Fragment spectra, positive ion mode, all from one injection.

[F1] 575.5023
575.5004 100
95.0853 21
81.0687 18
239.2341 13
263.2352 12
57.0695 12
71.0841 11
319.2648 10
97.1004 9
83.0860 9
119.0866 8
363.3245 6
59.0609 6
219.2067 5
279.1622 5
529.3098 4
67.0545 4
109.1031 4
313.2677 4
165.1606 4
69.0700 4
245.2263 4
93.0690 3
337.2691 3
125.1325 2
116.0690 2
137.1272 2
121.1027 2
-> Tentative composition C37H67O4+. Likely class: Glycerolipids.
Peak assignments: 575.5004 = C37H67O4+ (precursor); 363.3245 = C24H43O2+; 319.2648 = C21H35O2+; 263.2352 = C18H31O+; 245.2263 = C18H29+; 125.1325 = C9H17+; 97.1004 = C7H13+; 95.0853 = C7H11+; 93.0690 = C7H9+; 83.0860 = C6H11+; 69.0700 = C5H9+; 67.0545 = C5H7+; 57.0695 = C4H9+

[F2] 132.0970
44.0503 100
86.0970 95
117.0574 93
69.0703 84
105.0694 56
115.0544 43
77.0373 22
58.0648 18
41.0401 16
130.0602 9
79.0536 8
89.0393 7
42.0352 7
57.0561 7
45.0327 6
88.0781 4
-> No confident formula. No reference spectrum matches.

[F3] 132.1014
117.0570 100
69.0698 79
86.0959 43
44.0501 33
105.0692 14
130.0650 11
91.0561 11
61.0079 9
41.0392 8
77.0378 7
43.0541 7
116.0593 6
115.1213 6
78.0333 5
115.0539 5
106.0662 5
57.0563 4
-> Likely Leucine, CC(C)CC(N)C(=O)O or a close isomer (C6H13NO2, [M+H]+). Likely class: Carboxylic acids and derivatives.
Peak assignments: 86.0959 = C5H12N+; 69.0698 = C5H9+; 44.0501 = C2H6N+; 43.0541 = C3H7+; 41.0392 = C3H5+
Possible structures for C6H13NO2 [M+H]+ (probability): Leucine, CC(C)CC(N)C(=O)O 0.75; something else 0.25

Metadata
Source: Homo sapiens
Acquired on: 6545 Q-TOF LC/MS
Data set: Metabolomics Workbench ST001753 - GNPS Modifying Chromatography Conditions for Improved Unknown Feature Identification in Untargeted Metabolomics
Keywords: GNPS
